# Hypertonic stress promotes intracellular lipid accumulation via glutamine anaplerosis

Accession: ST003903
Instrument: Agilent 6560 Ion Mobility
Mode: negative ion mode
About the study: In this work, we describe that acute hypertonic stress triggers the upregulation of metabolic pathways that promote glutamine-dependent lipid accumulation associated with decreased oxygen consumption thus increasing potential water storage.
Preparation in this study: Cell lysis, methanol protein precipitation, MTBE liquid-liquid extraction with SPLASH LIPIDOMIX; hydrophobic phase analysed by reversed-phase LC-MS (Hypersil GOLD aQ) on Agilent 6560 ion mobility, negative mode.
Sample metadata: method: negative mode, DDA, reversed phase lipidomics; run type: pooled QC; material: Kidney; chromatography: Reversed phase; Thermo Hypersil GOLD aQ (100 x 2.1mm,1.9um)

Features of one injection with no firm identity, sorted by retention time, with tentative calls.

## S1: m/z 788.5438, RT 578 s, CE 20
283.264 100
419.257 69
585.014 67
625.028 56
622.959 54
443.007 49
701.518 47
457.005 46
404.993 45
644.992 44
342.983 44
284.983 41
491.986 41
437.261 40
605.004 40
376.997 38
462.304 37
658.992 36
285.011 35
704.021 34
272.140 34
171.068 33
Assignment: Ion formula probably C42H79NO10P-.

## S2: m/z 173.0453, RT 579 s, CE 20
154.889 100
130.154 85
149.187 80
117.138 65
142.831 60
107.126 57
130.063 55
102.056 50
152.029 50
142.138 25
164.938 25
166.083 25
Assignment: Ion formula probably C7H9O5-. Much of the strong signal is not assigned to this ion.

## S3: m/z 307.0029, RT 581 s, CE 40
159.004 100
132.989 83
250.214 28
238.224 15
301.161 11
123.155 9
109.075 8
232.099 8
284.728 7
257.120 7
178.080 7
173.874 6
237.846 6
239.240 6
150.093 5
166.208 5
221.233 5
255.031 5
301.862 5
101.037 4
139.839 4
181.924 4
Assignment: Ranked ion formulas (unconfirmed): C12H7N2O6S- (28% of fragment height). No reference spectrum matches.

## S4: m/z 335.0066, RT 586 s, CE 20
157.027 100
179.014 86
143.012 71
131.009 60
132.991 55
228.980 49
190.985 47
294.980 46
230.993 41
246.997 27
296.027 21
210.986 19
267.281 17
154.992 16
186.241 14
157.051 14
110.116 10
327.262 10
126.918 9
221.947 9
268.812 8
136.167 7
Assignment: No formula scored well. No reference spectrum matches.

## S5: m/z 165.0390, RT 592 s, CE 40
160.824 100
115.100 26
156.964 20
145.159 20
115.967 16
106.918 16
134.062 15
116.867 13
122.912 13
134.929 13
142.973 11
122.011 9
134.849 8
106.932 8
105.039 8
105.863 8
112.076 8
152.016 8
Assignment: No formula scored well. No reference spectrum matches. The spectrum may be mixed.

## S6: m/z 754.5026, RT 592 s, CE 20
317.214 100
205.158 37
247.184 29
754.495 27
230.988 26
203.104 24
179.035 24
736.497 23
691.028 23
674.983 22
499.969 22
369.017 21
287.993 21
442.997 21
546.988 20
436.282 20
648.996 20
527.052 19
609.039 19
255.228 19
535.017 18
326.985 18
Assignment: Ion formula probably C41H73NO9P-. Much of the strong signal is not assigned to this ion.

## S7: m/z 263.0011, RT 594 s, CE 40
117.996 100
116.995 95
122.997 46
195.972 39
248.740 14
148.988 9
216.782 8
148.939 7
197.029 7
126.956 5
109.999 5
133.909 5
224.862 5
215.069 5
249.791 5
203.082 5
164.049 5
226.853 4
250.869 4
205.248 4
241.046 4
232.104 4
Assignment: Ion formula probably C7H8ClN4O3S-.

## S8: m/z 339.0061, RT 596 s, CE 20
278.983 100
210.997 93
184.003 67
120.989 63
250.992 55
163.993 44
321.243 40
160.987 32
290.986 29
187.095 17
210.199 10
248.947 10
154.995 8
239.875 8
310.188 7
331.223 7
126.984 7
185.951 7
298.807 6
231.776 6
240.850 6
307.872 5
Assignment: Losses from the precursor: C2H4O2 to 278.983. Ranked ion formulas (unconfirmed): C14H6F3N2O3S- (51% of fragment height). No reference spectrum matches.
